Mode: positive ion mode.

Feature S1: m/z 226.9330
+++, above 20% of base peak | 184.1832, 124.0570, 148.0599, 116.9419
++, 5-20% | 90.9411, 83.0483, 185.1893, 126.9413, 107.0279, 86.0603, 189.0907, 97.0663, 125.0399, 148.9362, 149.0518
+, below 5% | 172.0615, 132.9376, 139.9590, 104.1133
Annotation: Likely inorganic or metal-containing ion. A better scan would help confirm this. RT = 729 s

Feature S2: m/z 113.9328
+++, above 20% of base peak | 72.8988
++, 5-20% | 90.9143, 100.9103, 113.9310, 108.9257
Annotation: Likely inorganic or metal-containing ion. RT = 744 s

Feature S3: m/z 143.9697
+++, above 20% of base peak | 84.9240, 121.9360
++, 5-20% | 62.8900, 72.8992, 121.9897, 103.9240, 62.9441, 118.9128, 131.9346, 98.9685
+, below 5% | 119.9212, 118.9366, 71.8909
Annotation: Likely inorganic or metal-containing ion. RT = 737 s

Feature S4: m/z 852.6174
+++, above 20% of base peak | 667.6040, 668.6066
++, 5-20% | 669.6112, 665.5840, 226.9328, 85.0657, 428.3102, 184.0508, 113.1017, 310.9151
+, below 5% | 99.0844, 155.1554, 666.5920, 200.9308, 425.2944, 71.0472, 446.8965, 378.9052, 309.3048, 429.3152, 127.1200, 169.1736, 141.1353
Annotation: Tentative composition C48H87NO9P+. RT = 727 s.
Fragment ions: 85.0657 = C5H9O+; 665.5840 = C38H82O6P+ (C10H5NO3 lost); 667.6040 = C45H79O3+ (C3H8NO6P lost)

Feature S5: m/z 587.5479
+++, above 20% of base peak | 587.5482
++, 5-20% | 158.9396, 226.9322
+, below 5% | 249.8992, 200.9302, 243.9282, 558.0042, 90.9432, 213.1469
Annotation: Likely inorganic or metal-containing ion. RT = 728 s

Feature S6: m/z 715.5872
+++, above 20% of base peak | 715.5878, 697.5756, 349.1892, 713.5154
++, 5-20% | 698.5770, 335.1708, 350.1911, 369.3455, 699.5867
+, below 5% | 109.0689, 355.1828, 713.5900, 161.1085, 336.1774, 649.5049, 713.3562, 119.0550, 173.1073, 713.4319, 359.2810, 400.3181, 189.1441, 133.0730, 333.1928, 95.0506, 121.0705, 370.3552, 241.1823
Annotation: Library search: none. No confident formula. Precursor loses H2O to 697.5756. Fragments with one fitting formula: 173.1073 C11H13N2+. RT = 680 s

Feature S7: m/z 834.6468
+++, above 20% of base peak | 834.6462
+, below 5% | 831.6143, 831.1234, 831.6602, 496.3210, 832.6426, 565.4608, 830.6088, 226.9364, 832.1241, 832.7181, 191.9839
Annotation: Tentative composition C47H89NNaO9+. This ion alone may not settle the call. RT = 668 s

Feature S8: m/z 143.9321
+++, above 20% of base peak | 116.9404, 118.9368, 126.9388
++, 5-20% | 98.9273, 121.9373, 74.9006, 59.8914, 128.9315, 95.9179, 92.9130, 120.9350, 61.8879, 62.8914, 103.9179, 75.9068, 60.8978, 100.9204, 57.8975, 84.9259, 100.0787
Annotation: Likely inorganic or metal-containing ion. RT = 732 s

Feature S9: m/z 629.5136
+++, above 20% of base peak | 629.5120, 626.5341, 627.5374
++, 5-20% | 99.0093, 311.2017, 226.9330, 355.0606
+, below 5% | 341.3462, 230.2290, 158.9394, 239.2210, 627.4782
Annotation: Likely inorganic or metal-containing ion. RT = 703 s

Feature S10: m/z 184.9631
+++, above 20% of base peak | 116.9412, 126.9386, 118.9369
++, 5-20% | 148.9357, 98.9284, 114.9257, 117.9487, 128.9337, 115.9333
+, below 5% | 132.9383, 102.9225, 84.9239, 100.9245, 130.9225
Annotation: Likely inorganic or metal-containing ion. RT = 732 s

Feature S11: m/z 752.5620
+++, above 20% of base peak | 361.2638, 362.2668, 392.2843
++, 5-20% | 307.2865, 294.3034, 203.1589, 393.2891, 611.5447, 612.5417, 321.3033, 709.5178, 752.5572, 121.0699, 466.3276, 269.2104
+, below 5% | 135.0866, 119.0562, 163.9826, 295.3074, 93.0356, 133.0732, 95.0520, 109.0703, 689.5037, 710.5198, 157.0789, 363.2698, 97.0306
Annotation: Tentative composition C43H79NO7P+. A better scan would help confirm this. RT = 724 s

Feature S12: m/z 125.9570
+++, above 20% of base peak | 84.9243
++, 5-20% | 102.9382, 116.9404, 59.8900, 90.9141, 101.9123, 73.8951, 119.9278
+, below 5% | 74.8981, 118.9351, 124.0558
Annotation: Likely inorganic or metal-containing ion. RT = 735 s

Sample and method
Species: Sarcophyton glaucum
Mass spectrometer: maXis
Strain: S. glaucum clade F
Latitude and longitude as deposited: 7.70 N, 134.56 E
Method: C18 reverse phase, ESI positive, maXis
Material: soft coral crude extract
Extract: dichloromethane-methanol (1:1)
Study: Sarcophyton coral samples from Palau
Tags: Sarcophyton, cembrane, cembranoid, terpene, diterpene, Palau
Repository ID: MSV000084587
